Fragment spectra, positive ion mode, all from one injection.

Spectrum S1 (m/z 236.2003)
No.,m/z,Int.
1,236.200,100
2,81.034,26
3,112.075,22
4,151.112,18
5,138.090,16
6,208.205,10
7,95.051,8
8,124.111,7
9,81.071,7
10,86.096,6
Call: Peaks explained: 112.075 C6H10NO+, 81.034 C5H5O+. Probably FA 10:2 amide of piperidine, C15H25NO, as [M+H]+. tR 426 s.

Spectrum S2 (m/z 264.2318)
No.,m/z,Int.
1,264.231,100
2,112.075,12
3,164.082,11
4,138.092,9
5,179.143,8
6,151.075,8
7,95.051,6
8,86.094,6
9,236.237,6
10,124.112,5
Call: Best ion formula, uncertain: C17H30NO+. tR 474 s.

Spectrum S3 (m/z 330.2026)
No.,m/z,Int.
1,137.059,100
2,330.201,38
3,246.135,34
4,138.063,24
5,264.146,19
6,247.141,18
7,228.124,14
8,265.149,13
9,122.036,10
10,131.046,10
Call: Likely Dihydrocapsaicin, COc1cc(CNC(=O)CCCCCCC(C)C)ccc1O or a close isomer (C18H29NO3, [M+Na]+). tR 387 s.
Chance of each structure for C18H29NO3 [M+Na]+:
Dihydrocapsaicin, COc1cc(CNC(=O)CCCCCCC(C)C)ccc1O (0.29)
n-vanillyldecanamide, CCCCCCCCCC(=O)NCc1ccc(O)c(OC)c1 (0.13)
N-[(4-hydroxy-3-methoxyphenyl)methyl]-7-methylnonanamide, CCC(C)CCCCCC(=O)NCc1ccc(O)c(OC)c1 (0.04)
other (0.54)

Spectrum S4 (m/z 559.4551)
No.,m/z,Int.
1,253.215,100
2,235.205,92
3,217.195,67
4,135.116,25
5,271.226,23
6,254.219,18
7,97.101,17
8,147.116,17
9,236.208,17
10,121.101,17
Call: Best ion formula, uncertain: C32H63O7+. tR 435 s.
Chance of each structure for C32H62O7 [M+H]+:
O=C(O)CCCCCCCCC(O)CCCCCCOC(=O)CCCCCCCCC(O)CCCCCCO (0.07)
O=C(O)CCCCCCCCC(CCCCCCO)OC(=O)CCCCCCCCC(O)CCCCCCO (0.06)
other (0.87)

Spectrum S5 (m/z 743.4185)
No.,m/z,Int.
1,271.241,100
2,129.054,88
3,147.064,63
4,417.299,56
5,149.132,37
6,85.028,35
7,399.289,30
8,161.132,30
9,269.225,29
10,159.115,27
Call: Likely formula C38H62O14 ([M+H]+, ion C38H63O14+). tR 340 s.

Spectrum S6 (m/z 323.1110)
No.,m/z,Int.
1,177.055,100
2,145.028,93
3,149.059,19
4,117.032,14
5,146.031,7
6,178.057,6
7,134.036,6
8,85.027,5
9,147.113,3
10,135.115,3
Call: Tentatively COc1cc(C=CC(=O)OC2C(C)OC(O)C(O)C2O)ccc1O or a related isomer (C16H20O8, [M+H-H2O]+). tR 379 s.
Chance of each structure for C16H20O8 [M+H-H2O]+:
COc1cc(C=CC(=O)OC2C(C)OC(O)C(O)C2O)ccc1O (0.23)
COc1cc(C=CC(=O)OC2C(O)C(C)OC(O)C2O)ccc1O (0.06)
COc1cc(C=CC(=O)OC2C(O)OC(C)C(O)C2O)ccc1O (0.06)
other (0.65)

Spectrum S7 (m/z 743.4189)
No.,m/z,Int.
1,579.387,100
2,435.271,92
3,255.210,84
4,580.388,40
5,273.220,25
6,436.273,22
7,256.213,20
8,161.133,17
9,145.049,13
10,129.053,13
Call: Best ion formula, uncertain: C38H63O14+. tR 302 s.

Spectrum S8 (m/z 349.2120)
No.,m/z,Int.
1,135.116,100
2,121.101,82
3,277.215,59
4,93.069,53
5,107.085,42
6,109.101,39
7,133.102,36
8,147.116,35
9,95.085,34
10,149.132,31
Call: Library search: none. Formula candidates: C19H29N2O4+ (score 0.16, explains 96%). Fragments with one fitting formula: 135.116 C10H15+, 121.101 C9H13+, 109.101 C8H13+, 107.085 C8H11+, 93.069 C7H9+. tR 348 s.

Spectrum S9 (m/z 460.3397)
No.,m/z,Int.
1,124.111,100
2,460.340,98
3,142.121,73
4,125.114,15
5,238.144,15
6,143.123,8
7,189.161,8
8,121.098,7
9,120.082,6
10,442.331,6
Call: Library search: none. Formula: undetermined. Fragments with one fitting formula: 124.111 C8H14N+. tR 325 s.

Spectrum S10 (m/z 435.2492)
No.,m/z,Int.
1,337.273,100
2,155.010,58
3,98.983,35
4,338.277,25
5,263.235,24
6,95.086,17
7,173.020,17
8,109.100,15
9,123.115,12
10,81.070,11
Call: A weak lead: LPA 18:2, C21H39O7P, [M+H]+. tR 430 s.

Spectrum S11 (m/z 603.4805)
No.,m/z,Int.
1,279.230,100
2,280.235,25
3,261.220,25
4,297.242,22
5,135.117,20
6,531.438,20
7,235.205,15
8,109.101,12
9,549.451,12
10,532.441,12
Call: Likely formula C34H66O8 ([M+H]+, ion C34H67O8+). tR 427 s.

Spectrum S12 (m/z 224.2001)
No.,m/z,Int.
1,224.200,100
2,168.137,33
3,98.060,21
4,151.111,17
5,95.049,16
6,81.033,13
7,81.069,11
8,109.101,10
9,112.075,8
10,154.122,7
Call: Probably FA 10:2 amide of isobutylamine, C14H25NO, as [M+H]+. tR 408 s.

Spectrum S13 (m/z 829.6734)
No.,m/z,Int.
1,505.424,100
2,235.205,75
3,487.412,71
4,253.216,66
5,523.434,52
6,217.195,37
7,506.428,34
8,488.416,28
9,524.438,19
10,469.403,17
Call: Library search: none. Formula: undetermined. tR 523 s.

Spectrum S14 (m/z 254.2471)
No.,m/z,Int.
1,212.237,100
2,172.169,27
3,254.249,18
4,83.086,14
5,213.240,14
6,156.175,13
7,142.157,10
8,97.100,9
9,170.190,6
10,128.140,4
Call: Likely formula C16H31NO ([M+H]+, ion C16H32NO+). tR 464 s.

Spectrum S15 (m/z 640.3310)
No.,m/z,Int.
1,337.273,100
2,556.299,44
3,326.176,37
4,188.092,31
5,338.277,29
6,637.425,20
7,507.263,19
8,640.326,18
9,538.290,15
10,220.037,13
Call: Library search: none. Formula: undetermined. tR 399 s.

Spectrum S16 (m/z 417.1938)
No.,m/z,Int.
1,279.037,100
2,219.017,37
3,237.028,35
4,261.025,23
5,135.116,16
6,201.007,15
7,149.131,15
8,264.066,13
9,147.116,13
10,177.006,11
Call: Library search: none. Formula: undetermined. Fragments with one fitting formula: 147.116 C11H15+, 135.116 C10H15+. tR 281 s.

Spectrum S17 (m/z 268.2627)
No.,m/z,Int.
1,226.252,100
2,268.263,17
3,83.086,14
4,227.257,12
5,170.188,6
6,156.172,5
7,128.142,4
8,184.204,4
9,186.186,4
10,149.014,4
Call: Best ion formula, uncertain: C17H34NO+. The call may need more than this one scan. tR 482 s.

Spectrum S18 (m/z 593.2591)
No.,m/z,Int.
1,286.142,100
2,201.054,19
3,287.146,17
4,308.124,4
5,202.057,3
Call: Composition C34H38N2NaO6+; not identified further. A better scan would help confirm this. tR 367 s.

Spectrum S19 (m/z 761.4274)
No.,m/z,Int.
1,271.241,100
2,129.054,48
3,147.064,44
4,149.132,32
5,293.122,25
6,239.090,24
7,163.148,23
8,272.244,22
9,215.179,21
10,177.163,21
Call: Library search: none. Formula: undetermined. Fragments with one fitting formula: 163.148 C12H19+, 149.132 C11H17+. tR 294 s.

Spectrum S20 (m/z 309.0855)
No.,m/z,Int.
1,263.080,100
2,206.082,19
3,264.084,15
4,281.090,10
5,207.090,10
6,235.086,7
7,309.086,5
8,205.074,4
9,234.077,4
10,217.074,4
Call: Fragments: 281.090 C16H13N2O3+, 263.080 C16H11N2O2+, 235.086 C15H11N2O+, 205.074 C14H9N2+. [M+H]+ of C17H12N2O4, probably Flazin, O=C(O)c1cc2c([nH]c3ccccc32)c(-c2ccc(CO)o2)n1. tR 276 s.
Chance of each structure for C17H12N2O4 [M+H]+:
Flazin, O=C(O)c1cc2c([nH]c3ccccc32)c(-c2ccc(CO)o2)n1 (0.81)
other (0.19)

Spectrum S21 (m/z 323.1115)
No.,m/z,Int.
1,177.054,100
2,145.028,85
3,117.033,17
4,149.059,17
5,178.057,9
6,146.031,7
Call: Tentatively COc1cc(C=CC(=O)OC2C(C)OC(O)C(O)C2O)ccc1O or a related isomer (C16H20O8, [M+H-H2O]+). tR 376 s.
Chance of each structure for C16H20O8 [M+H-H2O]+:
COc1cc(C=CC(=O)OC2C(C)OC(O)C(O)C2O)ccc1O (0.23)
COc1cc(C=CC(=O)OC2C(O)C(C)OC(O)C2O)ccc1O (0.06)
COc1cc(C=CC(=O)OC2C(O)OC(C)C(O)C2O)ccc1O (0.06)
other (0.65)

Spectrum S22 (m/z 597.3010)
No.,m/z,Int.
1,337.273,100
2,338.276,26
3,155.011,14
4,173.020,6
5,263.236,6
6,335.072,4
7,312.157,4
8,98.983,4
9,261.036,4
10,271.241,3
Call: Peaks explained: 337.273 C21H37O3+, 335.072 C9H20O11P+, 263.236 C18H31O+, 173.020 C3H10O6P+, 155.011 C3H8O5P+. A weak lead: LPI 18:2, C27H49O12P, [M+H]+. tR 397 s.

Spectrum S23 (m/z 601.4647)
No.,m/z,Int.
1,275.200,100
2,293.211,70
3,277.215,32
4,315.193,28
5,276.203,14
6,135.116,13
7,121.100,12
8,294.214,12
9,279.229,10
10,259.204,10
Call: Likely formula C34H64O8 ([M+H]+, ion C34H65O8+). A better scan would help confirm this. tR 421 s.

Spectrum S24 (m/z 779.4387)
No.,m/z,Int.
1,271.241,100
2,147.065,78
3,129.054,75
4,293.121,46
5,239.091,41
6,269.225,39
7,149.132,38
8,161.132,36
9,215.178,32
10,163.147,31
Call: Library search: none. Formula: undetermined. Fragments with one fitting formula: 163.147 C12H19+, 161.132 C12H17+, 149.132 C11H17+. tR 309 s.

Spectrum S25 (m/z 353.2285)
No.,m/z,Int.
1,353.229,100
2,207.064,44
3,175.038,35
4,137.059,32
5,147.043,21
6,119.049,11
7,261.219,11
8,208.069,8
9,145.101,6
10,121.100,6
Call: Composition C18H34NaO5+; not identified further. Another ion of the same compound would help confirm this. tR 372 s.

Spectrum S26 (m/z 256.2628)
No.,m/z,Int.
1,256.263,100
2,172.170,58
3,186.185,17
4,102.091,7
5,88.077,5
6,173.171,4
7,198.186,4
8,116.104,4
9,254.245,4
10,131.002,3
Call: [M+H]+ of C16H33NO; best candidate, uncertain: N-hexyldecanamide, CCCCCCCCCC(=O)NCCCCCC. tR 467 s.
Chance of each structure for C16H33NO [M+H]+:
N-hexyldecanamide, CCCCCCCCCC(=O)NCCCCCC (0.67)
other (0.33)

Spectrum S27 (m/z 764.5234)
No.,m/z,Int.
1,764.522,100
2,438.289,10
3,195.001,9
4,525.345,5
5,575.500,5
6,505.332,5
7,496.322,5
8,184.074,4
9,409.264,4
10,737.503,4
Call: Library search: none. Formula: undetermined. tR 623 s.

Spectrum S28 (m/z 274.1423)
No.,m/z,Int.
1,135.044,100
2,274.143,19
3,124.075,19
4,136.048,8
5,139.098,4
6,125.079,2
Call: Peaks explained: 135.044 C8H7O2+, 124.075 C7H10NO+. [M+H]+ of C16H19NO3, probably Piperamide-C5:1, O=C(C=CCCc1ccc2c(c1)OCO2)N1CCCC1. tR 331 s.
Chance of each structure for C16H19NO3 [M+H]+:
Piperamide-C5:1, O=C(C=CCCc1ccc2c(c1)OCO2)N1CCCC1 (0.71)
other (0.29)

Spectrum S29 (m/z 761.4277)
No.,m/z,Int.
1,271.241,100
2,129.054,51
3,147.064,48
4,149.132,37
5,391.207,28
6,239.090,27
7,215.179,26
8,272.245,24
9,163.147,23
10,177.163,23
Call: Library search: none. Formula: undetermined. Fragments with one fitting formula: 163.147 C12H19+, 149.132 C11H17+. tR 295 s.

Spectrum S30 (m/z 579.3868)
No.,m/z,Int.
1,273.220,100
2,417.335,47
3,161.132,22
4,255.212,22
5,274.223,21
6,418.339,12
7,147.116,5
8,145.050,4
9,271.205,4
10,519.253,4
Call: Fragment formulas: 417.335 C27H45O3+, 273.220 C19H29O+, 161.132 C12H17+. Likely Timosaponin a1, CC1CCC2(OC1)OC1CC3C4CCC5CC(OC6OC(CO)C(O)C(O)C6O)CCC5(C)C4CCC3(C)C1C2C or a close isomer (C33H54O8, [M+H]+). tR 304 s.
Chance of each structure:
Timosaponin a1, CC1CCC2(OC1)OC1CC3C4CCC5CC(OC6OC(CO)C(O)C(O)C6O)CCC5(C)C4CCC3(C)C1C2C as [M+H]+ (0.20)
Asparagoside B, CC(CCC1(O)OC2CC3C4CCC5CC(O)CCC5(C)C4CCC3(C)C2C1C)COC1OC(CO)C(O)C(O)C1O as [M+H-H2O]+ (0.07)
other (0.73)

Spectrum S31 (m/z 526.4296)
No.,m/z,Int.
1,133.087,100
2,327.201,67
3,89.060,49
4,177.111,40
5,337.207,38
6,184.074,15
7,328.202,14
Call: Best ion formula, uncertain: C27H60NO8+. A better scan would help confirm this. tR 489 s.

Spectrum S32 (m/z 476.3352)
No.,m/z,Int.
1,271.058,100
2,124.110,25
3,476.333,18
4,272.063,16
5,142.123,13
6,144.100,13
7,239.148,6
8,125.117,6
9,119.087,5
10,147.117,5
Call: Best ion formula, uncertain: C28H46NO5+. A better scan would help confirm this. Some main peaks are unassigned, so the spectrum may be mixed. tR 279 s.

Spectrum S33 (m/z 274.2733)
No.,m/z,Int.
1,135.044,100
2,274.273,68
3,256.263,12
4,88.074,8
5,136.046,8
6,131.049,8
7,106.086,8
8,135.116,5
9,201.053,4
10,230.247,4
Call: Composition C16H36NO2+; not identified further. tR 348 s.

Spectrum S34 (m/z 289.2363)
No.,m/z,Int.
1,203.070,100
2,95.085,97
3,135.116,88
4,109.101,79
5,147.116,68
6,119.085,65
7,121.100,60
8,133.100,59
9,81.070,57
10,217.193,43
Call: Fragments: 135.116 C10H15+, 95.085 C7H11+. Composition C16H33O4+; not identified further. tR 320 s.

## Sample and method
Source given for the study: food metagenome
MS platform: maXis
Material: Hot_pepper_sauce
Extract: ethanol-water (19:1)
Food category: food_source_plant
Method: C18 reverse phase UHPLC, ESI positive, Bruker maXis impact HD
Setting: solid material, frozen
Data set: GFOP - Food - Beverage - Data set 1
Repository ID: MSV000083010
